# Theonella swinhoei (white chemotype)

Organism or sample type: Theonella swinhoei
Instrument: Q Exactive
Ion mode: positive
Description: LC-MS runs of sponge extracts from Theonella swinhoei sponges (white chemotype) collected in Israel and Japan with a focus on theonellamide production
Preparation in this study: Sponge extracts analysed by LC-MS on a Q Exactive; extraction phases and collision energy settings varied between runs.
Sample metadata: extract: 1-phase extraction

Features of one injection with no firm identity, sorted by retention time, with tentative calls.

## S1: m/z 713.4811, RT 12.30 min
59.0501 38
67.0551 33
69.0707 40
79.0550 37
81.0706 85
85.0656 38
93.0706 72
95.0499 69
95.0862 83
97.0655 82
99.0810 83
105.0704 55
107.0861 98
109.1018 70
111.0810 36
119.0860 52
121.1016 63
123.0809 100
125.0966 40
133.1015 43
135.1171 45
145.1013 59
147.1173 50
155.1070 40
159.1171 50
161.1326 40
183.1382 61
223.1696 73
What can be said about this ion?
Ranked ion formulas (unconfirmed): C39H69O11+ (score 0.23, explains 100%). Low-mass fragments fit 161.1326 C12H17+, 159.1171 C12H15+, 147.1173 C11H15+, 145.1013 C11H13+, 133.1015 C10H13+, 125.0966 C8H13O+, 123.0809 C8H11O+, 119.0860 C9H11+, 111.0810 C7H11O+, 109.1018 C8H13+, 107.0861 C8H11+, 105.0704 C8H9+, 99.0810 C6H11O+, 97.0655 C6H9O+, 95.0862 C7H11+, 95.0499 C6H7O+, 93.0706 C7H9+, 85.0656 C5H9O+, 81.0706 C6H9+, 79.0550 C6H7+, 69.0707 C5H9+, 67.0551 C5H7+, 59.0501 C3H7O+.

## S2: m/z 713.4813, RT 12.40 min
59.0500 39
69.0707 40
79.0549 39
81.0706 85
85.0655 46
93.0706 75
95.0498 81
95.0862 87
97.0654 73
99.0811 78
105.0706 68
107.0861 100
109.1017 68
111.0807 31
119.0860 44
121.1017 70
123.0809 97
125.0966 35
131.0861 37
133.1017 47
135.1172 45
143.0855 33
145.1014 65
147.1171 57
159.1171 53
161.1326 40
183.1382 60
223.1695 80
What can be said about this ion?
Ranked ion formulas (unconfirmed): C39H69O11+ (score 0.26, explains 100%). Low-mass fragments fit 161.1326 C12H17+, 159.1171 C12H15+, 147.1171 C11H15+, 145.1014 C11H13+, 143.0855 C11H11+, 133.1017 C10H13+, 131.0861 C10H11+, 125.0966 C8H13O+, 123.0809 C8H11O+, 119.0860 C9H11+, 111.0807 C7H11O+, 109.1017 C8H13+, 107.0861 C8H11+, 105.0706 C8H9+, 99.0811 C6H11O+, 97.0654 C6H9O+, 95.0862 C7H11+, 95.0498 C6H7O+, 93.0706 C7H9+, 85.0655 C5H9O+, 81.0706 C6H9+, 79.0549 C6H7+, 69.0707 C5H9+, 59.0500 C3H7O+.

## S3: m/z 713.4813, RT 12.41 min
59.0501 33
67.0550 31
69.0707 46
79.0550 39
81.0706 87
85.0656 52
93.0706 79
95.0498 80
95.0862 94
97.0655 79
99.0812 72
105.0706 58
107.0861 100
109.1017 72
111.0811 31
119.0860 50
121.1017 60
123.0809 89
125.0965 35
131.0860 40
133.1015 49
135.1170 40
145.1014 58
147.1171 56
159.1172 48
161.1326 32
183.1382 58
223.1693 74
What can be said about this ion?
Ranked ion formulas (unconfirmed): C39H69O11+ (score 0.26, explains 100%). Low-mass fragments fit 161.1326 C12H17+, 159.1172 C12H15+, 147.1171 C11H15+, 145.1014 C11H13+, 133.1015 C10H13+, 131.0860 C10H11+, 125.0965 C8H13O+, 123.0809 C8H11O+, 119.0860 C9H11+, 111.0811 C7H11O+, 109.1017 C8H13+, 107.0861 C8H11+, 105.0706 C8H9+, 99.0812 C6H11O+, 97.0655 C6H9O+, 95.0862 C7H11+, 95.0498 C6H7O+, 93.0706 C7H9+, 85.0656 C5H9O+, 81.0706 C6H9+, 79.0550 C6H7+, 69.0707 C5H9+, 67.0550 C5H7+, 59.0501 C3H7O+.

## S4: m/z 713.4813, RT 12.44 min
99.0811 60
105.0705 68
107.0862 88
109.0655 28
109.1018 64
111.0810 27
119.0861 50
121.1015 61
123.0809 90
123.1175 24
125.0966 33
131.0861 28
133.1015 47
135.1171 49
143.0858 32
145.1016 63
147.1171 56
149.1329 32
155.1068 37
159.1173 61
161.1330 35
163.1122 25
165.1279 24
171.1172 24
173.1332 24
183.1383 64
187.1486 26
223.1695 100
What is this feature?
Ranked ion formulas (unconfirmed): C39H69O11+ (score 0.26, explains 100%). Low-mass fragments fit 173.1332 C13H17+, 171.1172 C13H15+, 165.1279 C11H17O+, 163.1122 C11H15O+, 161.1330 C12H17+, 159.1173 C12H15+, 149.1329 C11H17+, 147.1171 C11H15+, 145.1016 C11H13+, 143.0858 C11H11+, 133.1015 C10H13+, 131.0861 C10H11+, 125.0966 C8H13O+, 123.1175 C9H15+, 123.0809 C8H11O+, 119.0861 C9H11+, 111.0810 C7H11O+, 109.1018 C8H13+, 109.0655 C7H9O+, 107.0862 C8H11+, 105.0705 C8H9+, 99.0811 C6H11O+.

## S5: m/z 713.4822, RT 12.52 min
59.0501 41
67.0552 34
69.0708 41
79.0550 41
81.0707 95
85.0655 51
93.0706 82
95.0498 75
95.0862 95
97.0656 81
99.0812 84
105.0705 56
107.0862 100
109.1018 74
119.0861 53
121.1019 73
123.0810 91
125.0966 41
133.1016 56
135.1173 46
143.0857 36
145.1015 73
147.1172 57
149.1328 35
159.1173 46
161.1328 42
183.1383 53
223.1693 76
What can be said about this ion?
Ranked ion formulas (unconfirmed): C39H69O11+ (score 0.61, explains 100%). Top candidate: [M+H]+ of C39H68O11. If C39H69O11+: fragment formulas: 223.1693 C14H23O2+, 183.1383 C11H19O2+, 161.1328 C12H17+, 159.1173 C12H15+, 149.1328 C11H17+, 147.1172 C11H15+, 145.1015 C11H13+, 143.0857 C11H11+, 133.1016 C10H13+, 125.0966 C8H13O+, 123.0810 C8H11O+, 119.0861 C9H11+, 109.1018 C8H13+, 107.0862 C8H11+, 105.0705 C8H9+, 99.0812 C6H11O+, 97.0656 C6H9O+, 95.0862 C7H11+, 95.0498 C6H7O+, 93.0706 C7H9+, 85.0655 C5H9O+, 81.0707 C6H9+, 79.0550 C6H7+, 69.0708 C5H9+, 67.0552 C5H7+, 59.0501 C3H7O+.

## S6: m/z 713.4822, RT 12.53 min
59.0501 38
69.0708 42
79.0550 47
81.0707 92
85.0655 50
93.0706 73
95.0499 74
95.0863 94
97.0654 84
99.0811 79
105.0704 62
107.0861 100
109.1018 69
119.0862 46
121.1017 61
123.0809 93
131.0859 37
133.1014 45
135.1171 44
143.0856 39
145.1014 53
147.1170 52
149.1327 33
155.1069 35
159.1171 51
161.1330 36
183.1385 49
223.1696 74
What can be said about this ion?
Ranked ion formulas (unconfirmed): C39H69O11+ (score 0.61, explains 100%). Top candidate: [M+H]+ of C39H68O11. If C39H69O11+: peaks explained: 223.1696 C14H23O2+, 183.1385 C11H19O2+, 161.1330 C12H17+, 159.1171 C12H15+, 155.1069 C9H15O2+, 149.1327 C11H17+, 147.1170 C11H15+, 145.1014 C11H13+, 143.0856 C11H11+, 133.1014 C10H13+, 131.0859 C10H11+, 123.0809 C8H11O+, 119.0862 C9H11+, 109.1018 C8H13+, 107.0861 C8H11+, 105.0704 C8H9+, 99.0811 C6H11O+, 97.0654 C6H9O+, 95.0863 C7H11+, 95.0499 C6H7O+, 93.0706 C7H9+, 85.0655 C5H9O+, 81.0707 C6H9+, 79.0550 C6H7+, 69.0708 C5H9+, 59.0501 C3H7O+.

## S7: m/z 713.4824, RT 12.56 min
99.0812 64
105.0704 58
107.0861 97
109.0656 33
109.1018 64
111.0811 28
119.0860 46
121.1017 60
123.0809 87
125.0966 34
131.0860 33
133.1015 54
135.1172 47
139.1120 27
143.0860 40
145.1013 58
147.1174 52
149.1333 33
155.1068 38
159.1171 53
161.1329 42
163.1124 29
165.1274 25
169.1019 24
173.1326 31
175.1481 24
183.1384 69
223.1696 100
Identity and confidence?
Ranked ion formulas (unconfirmed): C39H69O11+ (score 0.64, explains 100%). Top candidate: [M+H]+ of C39H68O11. If C39H69O11+: fragment formulas: 223.1696 C14H23O2+, 183.1384 C11H19O2+, 175.1481 C13H19+, 173.1326 C13H17+, 169.1019 C13H13+, 165.1274 C11H17O+, 163.1124 C11H15O+, 161.1329 C12H17+, 159.1171 C12H15+, 155.1068 C9H15O2+, 149.1333 C11H17+, 147.1174 C11H15+, 145.1013 C11H13+, 143.0860 C11H11+, 139.1120 C9H15O+, 133.1015 C10H13+, 131.0860 C10H11+, 125.0966 C8H13O+, 123.0809 C8H11O+, 119.0860 C9H11+, 111.0811 C7H11O+, 109.1018 C8H13+, 109.0656 C7H9O+, 107.0861 C8H11+, 105.0704 C8H9+, 99.0812 C6H11O+.

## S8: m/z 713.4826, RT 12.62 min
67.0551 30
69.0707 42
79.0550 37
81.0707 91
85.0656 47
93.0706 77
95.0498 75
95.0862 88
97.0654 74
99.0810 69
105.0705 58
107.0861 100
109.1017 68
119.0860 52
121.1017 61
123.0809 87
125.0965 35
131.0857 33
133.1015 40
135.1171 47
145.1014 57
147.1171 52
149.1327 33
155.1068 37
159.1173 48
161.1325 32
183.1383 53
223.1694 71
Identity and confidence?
Ranked ion formulas (unconfirmed): C39H69O11+ (score 0.66, explains 100%). Top candidate: [M+H]+ of C39H68O11. If C39H69O11+: peaks explained: 223.1694 C14H23O2+, 183.1383 C11H19O2+, 161.1325 C12H17+, 159.1173 C12H15+, 155.1068 C9H15O2+, 149.1327 C11H17+, 147.1171 C11H15+, 145.1014 C11H13+, 133.1015 C10H13+, 131.0857 C10H11+, 125.0965 C8H13O+, 123.0809 C8H11O+, 119.0860 C9H11+, 109.1017 C8H13+, 107.0861 C8H11+, 105.0705 C8H9+, 99.0810 C6H11O+, 97.0654 C6H9O+, 95.0862 C7H11+, 95.0498 C6H7O+, 93.0706 C7H9+, 85.0656 C5H9O+, 81.0707 C6H9+, 79.0550 C6H7+, 69.0707 C5H9+, 67.0551 C5H7+.

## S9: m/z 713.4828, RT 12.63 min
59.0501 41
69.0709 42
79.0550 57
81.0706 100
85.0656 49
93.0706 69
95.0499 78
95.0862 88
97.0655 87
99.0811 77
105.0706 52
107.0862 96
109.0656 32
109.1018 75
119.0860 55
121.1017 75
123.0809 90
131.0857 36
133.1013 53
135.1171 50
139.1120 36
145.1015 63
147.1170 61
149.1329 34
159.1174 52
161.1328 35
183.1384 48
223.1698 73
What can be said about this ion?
Low-mass fragments fit 161.1328 C12H17+, 159.1174 C12H15+, 149.1329 C11H17+, 147.1170 C11H15+, 145.1015 C11H13+, 133.1013 C10H13+, 131.0857 C10H11+, 123.0809 C8H11O+, 119.0860 C9H11+, 109.1018 C8H13+, 109.0656 C7H9O+, 107.0862 C8H11+, 105.0706 C8H9+, 99.0811 C6H11O+, 97.0655 C6H9O+, 95.0862 C7H11+, 95.0499 C6H7O+, 93.0706 C7H9+, 85.0656 C5H9O+, 81.0706 C6H9+, 79.0550 C6H7+, 69.0709 C5H9+, 59.0501 C3H7O+.

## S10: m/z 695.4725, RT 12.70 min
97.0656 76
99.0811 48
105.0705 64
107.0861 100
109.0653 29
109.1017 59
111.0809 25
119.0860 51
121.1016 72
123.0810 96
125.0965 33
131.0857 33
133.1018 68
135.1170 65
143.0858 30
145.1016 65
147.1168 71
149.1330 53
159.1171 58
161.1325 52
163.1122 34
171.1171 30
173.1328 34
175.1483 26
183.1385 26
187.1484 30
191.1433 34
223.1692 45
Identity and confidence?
Ranked ion formulas (unconfirmed): C39H67O10+ (score 0.78, explains 100%). Top candidate: [M+H]+ of C39H66O10. If C39H67O10+: assigned ions: 223.1692 C14H23O2+, 191.1433 C13H19O+, 187.1484 C14H19+, 183.1385 C11H19O2+, 175.1483 C13H19+, 173.1328 C13H17+, 171.1171 C13H15+, 163.1122 C11H15O+, 161.1325 C12H17+, 159.1171 C12H15+, 149.1330 C11H17+, 147.1168 C11H15+, 145.1016 C11H13+, 143.0858 C11H11+, 133.1018 C10H13+, 131.0857 C10H11+, 125.0965 C8H13O+, 123.0810 C8H11O+, 119.0860 C9H11+, 111.0809 C7H11O+, 109.1017 C8H13+, 109.0653 C7H9O+, 107.0861 C8H11+, 105.0705 C8H9+, 99.0811 C6H11O+, 97.0656 C6H9O+.

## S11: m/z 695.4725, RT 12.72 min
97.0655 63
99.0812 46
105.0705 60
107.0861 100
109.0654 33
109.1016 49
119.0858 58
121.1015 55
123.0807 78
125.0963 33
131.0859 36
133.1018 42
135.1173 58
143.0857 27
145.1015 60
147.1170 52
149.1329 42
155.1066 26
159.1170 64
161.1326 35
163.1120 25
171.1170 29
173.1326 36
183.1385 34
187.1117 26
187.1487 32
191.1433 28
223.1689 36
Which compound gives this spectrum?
Ranked ion formulas (unconfirmed): C39H67O10+ (score 0.81, explains 96%). Top candidate: [M+H]+ of C39H66O10. If C39H67O10+: main product ions: 191.1433 C13H19O+, 187.1487 C14H19+, 187.1117 C13H15O+, 183.1385 C11H19O2+, 173.1326 C13H17+, 171.1170 C13H15+, 163.1120 C11H15O+, 161.1326 C12H17+, 159.1170 C12H15+, 155.1066 C9H15O2+, 149.1329 C11H17+, 147.1170 C11H15+, 145.1015 C11H13+, 143.0857 C11H11+, 133.1018 C10H13+, 131.0859 C10H11+, 125.0963 C8H13O+, 123.0807 C8H11O+, 119.0858 C9H11+, 109.1016 C8H13+, 109.0654 C7H9O+, 107.0861 C8H11+, 105.0705 C8H9+, 99.0812 C6H11O+, 97.0655 C6H9O+.

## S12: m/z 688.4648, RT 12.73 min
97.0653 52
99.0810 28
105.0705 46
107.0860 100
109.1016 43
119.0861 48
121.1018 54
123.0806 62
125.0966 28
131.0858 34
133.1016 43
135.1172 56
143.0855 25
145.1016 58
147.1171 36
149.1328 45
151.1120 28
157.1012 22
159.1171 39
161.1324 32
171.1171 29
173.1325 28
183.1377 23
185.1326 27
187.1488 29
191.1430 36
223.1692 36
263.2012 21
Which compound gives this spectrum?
Ranked ion formulas (unconfirmed): C36H66NO11+ (score 0.19, explains 100%). Low-mass fragments fit 173.1325 C13H17+, 171.1171 C13H15+, 161.1324 C12H17+, 159.1171 C12H15+, 157.1012 C12H13+, 149.1328 C11H17+, 147.1171 C11H15+, 145.1016 C11H13+, 143.0855 C11H11+, 133.1016 C10H13+, 131.0858 C10H11+, 125.0966 C8H13O+, 119.0861 C9H11+, 109.1016 C8H13+, 107.0860 C8H11+, 105.0705 C8H9+, 99.0810 C6H11O+, 97.0653 C6H9O+.

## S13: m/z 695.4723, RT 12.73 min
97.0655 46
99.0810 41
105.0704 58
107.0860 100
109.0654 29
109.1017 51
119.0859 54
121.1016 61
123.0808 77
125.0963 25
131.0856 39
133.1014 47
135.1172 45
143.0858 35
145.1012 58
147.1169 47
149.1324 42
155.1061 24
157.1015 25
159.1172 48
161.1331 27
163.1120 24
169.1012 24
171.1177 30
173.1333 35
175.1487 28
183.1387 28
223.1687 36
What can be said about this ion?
Ranked ion formulas (unconfirmed): C39H67O10+ (score 0.81, explains 96%). Top candidate: [M+H]+ of C39H66O10. If C39H67O10+: assigned ions: 183.1387 C11H19O2+, 175.1487 C13H19+, 173.1333 C13H17+, 171.1177 C13H15+, 169.1012 C13H13+, 163.1120 C11H15O+, 161.1331 C12H17+, 159.1172 C12H15+, 157.1015 C12H13+, 149.1324 C11H17+, 147.1169 C11H15+, 145.1012 C11H13+, 143.0858 C11H11+, 133.1014 C10H13+, 131.0856 C10H11+, 125.0963 C8H13O+, 123.0808 C8H11O+, 119.0859 C9H11+, 109.1017 C8H13+, 109.0654 C7H9O+, 107.0860 C8H11+, 105.0704 C8H9+, 99.0810 C6H11O+, 97.0655 C6H9O+.

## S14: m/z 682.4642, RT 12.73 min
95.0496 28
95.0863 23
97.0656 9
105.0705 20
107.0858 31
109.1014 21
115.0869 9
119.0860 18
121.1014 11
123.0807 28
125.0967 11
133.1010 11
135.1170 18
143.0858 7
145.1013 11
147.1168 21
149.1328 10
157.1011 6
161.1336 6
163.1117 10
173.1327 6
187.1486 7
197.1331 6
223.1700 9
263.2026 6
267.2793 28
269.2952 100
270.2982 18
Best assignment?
Ranked ion formulas (unconfirmed): C36H64N3O9+ (score 0.34, explains 89%). Low-mass fragments fit 173.1327 C13H17+, 161.1336 C12H17+, 157.1011 C12H13+, 149.1328 C11H17+, 147.1168 C11H15+, 145.1013 C11H13+, 143.0858 C11H11+, 133.1010 C10H13+, 125.0967 C8H13O+, 123.0807 C8H11O+, 119.0860 C9H11+, 115.0869 C5H11N2O+, 109.1014 C8H13+, 107.0858 C8H11+, 105.0705 C8H9+, 97.0656 C6H9O+, 95.0863 C7H11+, 95.0496 C6H7O+.

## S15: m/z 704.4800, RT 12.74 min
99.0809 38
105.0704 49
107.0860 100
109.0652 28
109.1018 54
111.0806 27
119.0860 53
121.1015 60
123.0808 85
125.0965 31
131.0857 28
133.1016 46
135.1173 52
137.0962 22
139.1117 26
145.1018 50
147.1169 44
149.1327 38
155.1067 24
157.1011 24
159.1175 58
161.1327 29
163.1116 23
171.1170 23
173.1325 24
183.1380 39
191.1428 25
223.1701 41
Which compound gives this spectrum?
Ranked ion formulas (unconfirmed): C33H70NO14+ (score 0.17, explains 100%). Low-mass fragments fit 173.1325 C13H17+, 171.1170 C13H15+, 161.1327 C12H17+, 159.1175 C12H15+, 149.1327 C11H17+, 147.1169 C11H15+, 145.1018 C11H13+, 133.1016 C10H13+, 131.0857 C10H11+, 125.0965 C8H13O+, 123.0808 C8H11O+, 119.0860 C9H11+, 109.1018 C8H13+, 109.0652 C7H9O+, 107.0860 C8H11+, 105.0704 C8H9+, 99.0809 C6H11O+.
